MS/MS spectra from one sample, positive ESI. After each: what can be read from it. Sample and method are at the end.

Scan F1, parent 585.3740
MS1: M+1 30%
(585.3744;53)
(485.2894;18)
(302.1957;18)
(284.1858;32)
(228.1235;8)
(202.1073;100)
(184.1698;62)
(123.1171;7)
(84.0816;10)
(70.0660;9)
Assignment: C30H53N2O9+; most likely C30H52N2O9 as [M+H]+. No structure assigned. A better scan would help confirm this. Confidence 0.73. It comes off at 6.7 min. CE 30.
Peak formulas, by exact mass: 70.0660: C4H8N+; 84.0816: C5H10N+; 123.1171: C9H15+; 184.1698: C11H22NO+; 202.1073: C9H16NO4+; 228.1235: C11H18NO4+; 284.1858: C15H26NO4+; 485.2894: C29H41O6+; 585.3744: C30H53N2O9+ (precursor)
Ranked candidates for C30H52N2O9 [M+H]+: CC1(C)CC(O)CC(C)(C)N1CCOC(=O)CCC(=O)OC1CC(C)(C)N(CCOC(=O)CCC(=O)O)C(C)(C)C1 (in silico): 0.12; not listed: 0.88

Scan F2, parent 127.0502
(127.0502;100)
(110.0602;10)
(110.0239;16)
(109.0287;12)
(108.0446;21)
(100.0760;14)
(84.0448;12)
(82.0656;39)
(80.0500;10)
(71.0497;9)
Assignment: C5H7N2O2+; most likely C5H6N2O2 as [M+H]+. No structure assigned. The spectrum may be mixed. It comes off at 6.7 min. CE 30.

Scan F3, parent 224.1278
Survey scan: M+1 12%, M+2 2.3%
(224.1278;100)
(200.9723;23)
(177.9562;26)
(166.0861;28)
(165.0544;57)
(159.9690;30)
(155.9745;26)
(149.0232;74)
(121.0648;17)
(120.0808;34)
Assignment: Best ion formula, uncertain: C12H18NO3+. It comes off at 6.7 min. CE 30.

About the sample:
Organism: Mus musculus
MS platform: Thermo Q Exactive Orbitrap
Time: day 21 after surgery
Material: kidney
Treatment: sham surgery
Strain: C57BL/6
Method: positive mode
Title: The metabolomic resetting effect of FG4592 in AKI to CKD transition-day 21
